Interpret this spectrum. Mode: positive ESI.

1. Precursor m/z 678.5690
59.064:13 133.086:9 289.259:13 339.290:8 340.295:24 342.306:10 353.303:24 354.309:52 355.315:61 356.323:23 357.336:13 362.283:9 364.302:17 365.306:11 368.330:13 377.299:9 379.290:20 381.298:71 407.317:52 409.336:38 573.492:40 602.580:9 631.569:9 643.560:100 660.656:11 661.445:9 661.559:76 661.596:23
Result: Ion formula C41H76NO6+; adduct and structure open. A better scan would help confirm this. It comes off at 8.3 min.

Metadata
Sample origin: Homo sapiens
Method: positive mode QTOF lipidomics
Genotype: PPP1R3B overexpression
Material: cultured hepatoma cells
Strain: HuH-7 Lok
Medium: delipidated serum DMEM
Time: 24 h
Treatment: oleic acid 200 uM
Project: Metabolomics Workbench ST000678 - GNPS - Functional genomics study on Non Alcoholic fatty liver disease (NAFLD)
Tags: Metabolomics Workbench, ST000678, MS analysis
